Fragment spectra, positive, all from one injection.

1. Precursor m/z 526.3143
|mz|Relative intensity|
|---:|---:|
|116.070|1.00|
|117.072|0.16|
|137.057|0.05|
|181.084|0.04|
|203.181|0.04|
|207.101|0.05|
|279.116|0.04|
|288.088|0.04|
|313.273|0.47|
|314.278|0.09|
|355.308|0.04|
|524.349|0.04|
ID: A weak lead: LPS 18:0, C24H48NO9P, [M+H]+. Confidence 0.63. RT = 384 s.
Peak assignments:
  116.070 C5H10NO2+
  203.181 C15H23+
  207.101 C12H15O3+
  313.273 C19H37O3+

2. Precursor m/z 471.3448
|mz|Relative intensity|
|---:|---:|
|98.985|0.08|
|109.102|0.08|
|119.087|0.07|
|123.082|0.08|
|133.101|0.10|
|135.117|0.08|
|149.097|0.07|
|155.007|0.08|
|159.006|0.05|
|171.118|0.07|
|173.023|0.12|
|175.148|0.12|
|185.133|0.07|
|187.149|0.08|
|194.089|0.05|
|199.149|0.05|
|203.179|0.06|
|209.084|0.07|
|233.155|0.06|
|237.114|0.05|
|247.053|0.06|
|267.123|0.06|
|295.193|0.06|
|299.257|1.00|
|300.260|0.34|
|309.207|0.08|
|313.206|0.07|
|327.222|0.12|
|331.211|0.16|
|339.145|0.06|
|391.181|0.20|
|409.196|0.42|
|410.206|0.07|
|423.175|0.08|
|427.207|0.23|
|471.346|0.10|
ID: Best ion formula, uncertain: C30H47O4+. A better scan would help confirm this. Much of the strong signal is not assigned to this ion. RT = 376 s

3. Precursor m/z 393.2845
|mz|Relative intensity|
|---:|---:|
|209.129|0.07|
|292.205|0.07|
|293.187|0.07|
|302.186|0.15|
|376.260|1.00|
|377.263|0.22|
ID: [M+NH4]+ of C21H33N3O3; best candidate, uncertain: CC(C)(C)C(=O)Nc1cc(NC(=O)C(C)(C)C)cc(NC(=O)C(C)(C)C)c1. Likely class: Benzene and substituted derivatives. Confidence 0.67. RT = 326 s.
Chance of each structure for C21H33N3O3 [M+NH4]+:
  CC(C)(C)C(=O)Nc1cc(NC(=O)C(C)(C)C)cc(NC(=O)C(C)(C)C)c1 0.67
  N-[3,5-bis(2-methylbutanoylamino)phenyl]-2-methylbutanamide, CCC(C)C(=O)Nc1cc(NC(=O)C(C)CC)cc(NC(=O)C(C)CC)c1 0.05
  something else 0.28
Peak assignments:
  209.129 C11H17N2O2+
  293.187 C16H25N2O3+
  376.260 C21H34N3O3+ (NH3 lost)

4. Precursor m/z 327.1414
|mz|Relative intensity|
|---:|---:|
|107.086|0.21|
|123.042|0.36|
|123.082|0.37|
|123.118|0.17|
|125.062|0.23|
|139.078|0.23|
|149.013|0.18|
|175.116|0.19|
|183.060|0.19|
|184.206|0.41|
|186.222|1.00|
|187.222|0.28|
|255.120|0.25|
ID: Small ions: 123.118 C9H15+, 107.086 C8H11+. RT = 434 s

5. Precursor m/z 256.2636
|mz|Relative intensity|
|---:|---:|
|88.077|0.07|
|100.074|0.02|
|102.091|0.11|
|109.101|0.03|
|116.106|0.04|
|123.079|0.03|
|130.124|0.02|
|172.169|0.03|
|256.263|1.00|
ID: Likely Palmitamide, CCCCCCCCCCCCCCCC(N)=O or a close isomer (C16H33NO, [M+H]+). Likely class: Fatty Acyls. Confidence 0.74. RT = 457 s.
Chance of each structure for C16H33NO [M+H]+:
  Palmitamide, CCCCCCCCCCCCCCCC(N)=O 0.74
  something else 0.26
Peak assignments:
  88.077 C4H10NO+
  102.091 C5H12NO+
  109.101 C8H13+
  116.106 C6H14NO+
  130.124 C7H16NO+
  172.169 C10H22NO+ (C6H12 lost)
  256.263 precursor

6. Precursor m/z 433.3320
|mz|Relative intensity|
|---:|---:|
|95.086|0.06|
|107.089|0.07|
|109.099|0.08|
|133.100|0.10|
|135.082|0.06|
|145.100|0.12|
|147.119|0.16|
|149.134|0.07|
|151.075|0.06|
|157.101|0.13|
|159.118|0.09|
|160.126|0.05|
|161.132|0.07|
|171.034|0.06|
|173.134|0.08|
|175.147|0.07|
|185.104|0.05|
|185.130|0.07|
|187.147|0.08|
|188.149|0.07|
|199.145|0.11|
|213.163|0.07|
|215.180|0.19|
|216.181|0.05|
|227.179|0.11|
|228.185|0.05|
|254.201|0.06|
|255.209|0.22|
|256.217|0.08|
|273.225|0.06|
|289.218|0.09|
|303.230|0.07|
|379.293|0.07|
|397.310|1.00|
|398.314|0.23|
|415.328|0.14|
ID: Likely trihydroxycholestanoic acid, CC(CCCC(C)C1CCC2C3C(O)CC4CC(O)CCC4(C)C3CC(O)C12C)C(=O)O or a close isomer (C27H46O5, [M+H-H2O]+). Confidence 0.81. RT = 387 s.
Chance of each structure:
  trihydroxycholestanoic acid, CC(CCCC(C)C1CCC2C3C(O)CC4CC(O)CCC4(C)C3CC(O)C12C)C(=O)O as [M+H-H2O]+ 0.13
  3beta,7alpha-Dihydroxy-5-cholestenoate, CC(CCCC(C)C1CCC2C3C(O)C=C4CC(O)CCC4(C)C3CCC12C)C(=O)O as [M+H]+ 0.04
  3beta,4beta-dihydroxycholest-5-en-26-oate, CC(CCCC(C)C1CCC2C3CC=C4C(O)C(O)CCC4(C)C3CCC12C)C(=O)O as [M+H]+ 0.04
  something else 0.79
Peak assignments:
  95.086 C7H11+
  133.100 C10H13+
  151.075 C9H11O2+
  157.101 C12H13+
  161.132 C12H17+
  175.147 C13H19+
  187.147 C14H19+
  213.163 C16H21+
  215.180 C16H23+
  227.179 C17H23+
  255.209 C19H27+
  289.218 C19H29O2+
  303.230 C20H31O2+
  397.310 C27H41O2+ (2 H2O lost)

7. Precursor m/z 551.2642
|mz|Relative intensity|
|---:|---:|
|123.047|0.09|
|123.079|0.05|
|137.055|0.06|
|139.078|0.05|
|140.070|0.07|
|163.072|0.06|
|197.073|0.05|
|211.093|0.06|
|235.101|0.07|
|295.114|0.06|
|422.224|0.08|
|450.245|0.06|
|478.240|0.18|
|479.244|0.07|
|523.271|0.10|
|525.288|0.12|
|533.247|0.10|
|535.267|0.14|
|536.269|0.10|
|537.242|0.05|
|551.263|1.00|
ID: Best ion formula, uncertain: C33H35N4O4+. A better scan would help confirm this. Confidence 0.75. RT = 454 s.
Peak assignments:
  123.079 C8H11O+
  137.055 C3H9N2O4+
  140.070 C7H10NO2+
  163.072 C5H11N2O4+
  295.114 C22H15O+
  422.224 C28H28N3O+
  450.245 C31H32NO2+
  478.240 C32H32NO3+ (CH3N3O lost)
  523.271 C32H35N4O3+ (CO lost)
  551.263 precursor

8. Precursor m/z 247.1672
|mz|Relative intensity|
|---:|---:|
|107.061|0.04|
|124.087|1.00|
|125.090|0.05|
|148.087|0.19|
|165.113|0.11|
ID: Best ion formula, uncertain: C12H19N6+. Confidence 0.74. RT = 507 s.
Peak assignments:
  107.061 C6H7N2+
  124.087 C6H10N3+
  148.087 C8H10N3+ (C4H9N3 lost)
  165.113 C8H13N4+ (C4H6N2 lost)

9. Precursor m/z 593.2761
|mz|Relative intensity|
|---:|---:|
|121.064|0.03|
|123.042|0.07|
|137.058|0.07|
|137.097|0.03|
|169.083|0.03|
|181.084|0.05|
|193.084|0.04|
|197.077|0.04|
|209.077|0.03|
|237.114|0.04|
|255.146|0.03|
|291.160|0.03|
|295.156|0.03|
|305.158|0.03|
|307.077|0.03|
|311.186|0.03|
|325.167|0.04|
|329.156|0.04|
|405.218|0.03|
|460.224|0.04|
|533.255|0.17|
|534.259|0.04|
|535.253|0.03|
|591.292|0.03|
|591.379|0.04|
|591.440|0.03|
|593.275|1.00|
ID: Best ion formula, uncertain: C32H42NaO9+. A better scan would help confirm this. Confidence 0.60. RT = 484 s.
Peak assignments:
  121.064 C8H9O+
  137.058 C6H10NaO2+
  137.097 C9H13O+
  169.083 C7H14NaO3+
  181.084 C8H14NaO3+
  193.084 C9H14NaO3+
  197.077 C8H14NaO4+
  209.077 C9H14NaO4+
  237.114 C13H17O4+
  291.160 C17H23O4+
  295.156 C16H23O5+
  311.186 C17H27O5+
  325.167 C17H25O6+
  329.156 C14H26NaO7+
  405.218 C30H29O+
  593.275 precursor

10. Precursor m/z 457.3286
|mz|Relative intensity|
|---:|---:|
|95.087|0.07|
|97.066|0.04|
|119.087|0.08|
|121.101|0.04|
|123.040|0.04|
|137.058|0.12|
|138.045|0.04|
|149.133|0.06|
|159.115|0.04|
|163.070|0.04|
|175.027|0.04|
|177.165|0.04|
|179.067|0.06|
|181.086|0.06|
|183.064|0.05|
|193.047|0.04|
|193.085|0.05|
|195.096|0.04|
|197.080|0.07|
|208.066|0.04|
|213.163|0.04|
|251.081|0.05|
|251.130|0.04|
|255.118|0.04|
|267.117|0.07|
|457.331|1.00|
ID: Best ion formula, uncertain: C27H46NaO4+. A better scan would help confirm this. Confidence 0.75. RT = 407 s.
Peak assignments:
  95.087 C7H11+
  97.066 C6H9O+
  119.087 C9H11+
  121.101 C9H13+
  149.133 C11H17+
  177.165 C13H21+
  179.067 C8H12NaO3+
  181.086 C10H13O3+
  193.047 C8H10NaO4+
  213.163 C16H21+
  457.331 precursor

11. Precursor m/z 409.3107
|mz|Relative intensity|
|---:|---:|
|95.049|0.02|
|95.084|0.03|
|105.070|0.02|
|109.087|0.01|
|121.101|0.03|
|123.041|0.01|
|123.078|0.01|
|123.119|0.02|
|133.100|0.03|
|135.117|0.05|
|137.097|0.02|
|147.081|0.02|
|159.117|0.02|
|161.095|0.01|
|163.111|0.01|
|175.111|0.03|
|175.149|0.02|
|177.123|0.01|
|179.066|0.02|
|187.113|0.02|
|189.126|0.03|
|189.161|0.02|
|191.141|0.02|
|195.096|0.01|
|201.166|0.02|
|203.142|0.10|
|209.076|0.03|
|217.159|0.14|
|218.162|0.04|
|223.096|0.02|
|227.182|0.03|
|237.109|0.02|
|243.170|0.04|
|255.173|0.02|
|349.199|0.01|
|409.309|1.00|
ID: Best ion formula, uncertain: C28H41O2+. Confidence 0.68. RT = 454 s.
Chance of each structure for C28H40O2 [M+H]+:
  CC1CC(=O)CC2(C)C1CCC1(C)C2CC=C2C3=C(CCC(C)(C)C3=O)CCC21C 0.38
  CC(C)c1cc2c(c(C(C)C)c1O)CCC1C3CCC4(C)CCC(=O)C34CCC21C 0.08
  ganodesterone, CC(C)C(C)C=CC(C)C1CCC2C3=CC(=O)C4=CC(=O)CCC4(C)C3CCC21C 0.07
  something else 0.47
Peak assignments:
  95.049 C6H7O+
  95.084 C7H11+
  105.070 C8H9+
  121.101 C9H13+
  133.100 C10H13+
  135.117 C10H15+
  137.097 C9H13O+
  147.081 C10H11O+
  159.117 C12H15+
  161.095 C11H13O+
  163.111 C11H15O+
  175.111 C12H15O+
  175.149 C13H19+
  187.113 C13H15O+
  189.126 C13H17O+
  191.141 C13H19O+
  203.142 C14H19O+
  217.159 C15H21O+
  255.173 C18H23O+
  409.309 precursor

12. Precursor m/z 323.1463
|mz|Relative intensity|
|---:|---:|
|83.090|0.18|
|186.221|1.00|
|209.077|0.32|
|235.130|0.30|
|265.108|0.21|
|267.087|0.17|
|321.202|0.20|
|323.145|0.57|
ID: Best ion formula, uncertain: C15H24NaO6+. This spectrum alone may not be enough to confirm it. Much of the strong signal is not assigned to this ion. RT = 443 s

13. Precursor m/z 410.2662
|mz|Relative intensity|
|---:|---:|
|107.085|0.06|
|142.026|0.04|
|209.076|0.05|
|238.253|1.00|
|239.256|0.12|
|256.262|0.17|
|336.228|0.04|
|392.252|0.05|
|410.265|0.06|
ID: Probably LPE O-14:1, C19H40NO6P, as [M+H]+. Confidence 0.90. RT = 355 s.
Peak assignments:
  107.085 C8H11+
  142.026 C2H9NO4P+
  238.253 C16H32N+
  256.262 C16H34NO+
  336.228 C16H35NO4P+ (C3H6O2 lost)
  410.265 precursor

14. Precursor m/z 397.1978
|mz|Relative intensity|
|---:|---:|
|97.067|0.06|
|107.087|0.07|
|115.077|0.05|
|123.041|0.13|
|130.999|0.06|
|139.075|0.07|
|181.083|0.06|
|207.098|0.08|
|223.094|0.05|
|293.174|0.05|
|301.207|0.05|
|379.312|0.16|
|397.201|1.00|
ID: Best ion formula, uncertain: C22H30NaO5+. A better scan would help confirm this. RT = 377 s

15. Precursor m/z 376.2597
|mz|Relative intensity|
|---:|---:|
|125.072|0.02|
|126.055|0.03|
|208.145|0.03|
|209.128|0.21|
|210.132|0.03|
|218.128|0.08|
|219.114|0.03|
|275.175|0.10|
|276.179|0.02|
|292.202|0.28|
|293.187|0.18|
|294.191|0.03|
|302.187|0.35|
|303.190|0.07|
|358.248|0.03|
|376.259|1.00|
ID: Likely CC(C)(C)C(=O)Nc1cc(NC(=O)C(C)(C)C)cc(NC(=O)C(C)(C)C)c1 (C21H33N3O3, [M+H]+). Likely class: Benzene and substituted derivatives. Confidence 0.71. RT = 326 s.
Chance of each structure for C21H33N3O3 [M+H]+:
  CC(C)(C)C(=O)Nc1cc(NC(=O)C(C)(C)C)cc(NC(=O)C(C)(C)C)c1 0.71
  something else 0.29
Peak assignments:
  125.072 C6H9N2O+
  126.055 C6H8NO2+
  208.145 C11H18N3O+
  209.128 C11H17N2O2+
  218.128 C12H16N3O+
  219.114 C12H15N2O2+
  275.175 C16H23N2O2+ (piece *c1cc(NC(=O)C(C)(C)C)cc(NC(=O)C(C)(C)C)c1)
  292.202 C16H26N3O2+ (piece *Nc1cc(NC(=O)C(C)(C)C)cc(NC(=O)C(C)(C)C)c1)
  293.187 C16H25N2O3+ (C5H9N lost)
  302.187 C17H24N3O2+ (C4H10O lost)
  358.248 C21H32N3O2+ (H2O lost)
  376.259 precursor

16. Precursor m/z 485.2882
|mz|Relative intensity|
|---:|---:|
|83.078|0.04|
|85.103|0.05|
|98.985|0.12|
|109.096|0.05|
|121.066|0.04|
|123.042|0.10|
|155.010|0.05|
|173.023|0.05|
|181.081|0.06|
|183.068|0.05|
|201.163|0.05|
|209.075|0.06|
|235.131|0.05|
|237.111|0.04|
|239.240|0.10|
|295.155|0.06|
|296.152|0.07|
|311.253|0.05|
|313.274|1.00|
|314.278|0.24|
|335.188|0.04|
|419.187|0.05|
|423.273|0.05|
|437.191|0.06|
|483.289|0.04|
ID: Probably LPG 16:0, C22H45O9P, as [M+H]+. Confidence 0.87. RT = 399 s.
Peak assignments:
  98.985 H4O4P+
  121.066 C8H9O+
  155.010 C3H8O5P+
  201.163 C15H21+
  235.131 C14H19O3+
  237.111 C13H17O4+
  313.274 C19H37O3+
  335.188 C19H27O5+

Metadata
Organism: Ceratotherium simum simum
Instrument: maXis
Study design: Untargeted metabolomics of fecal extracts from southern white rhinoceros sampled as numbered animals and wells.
Run details: extract: methanol; method: C18 RP-UHPLC, positive mode, Bruker maXis Impact; material: feces
Title: SD Zoo - TheWilds - Maxis
Repository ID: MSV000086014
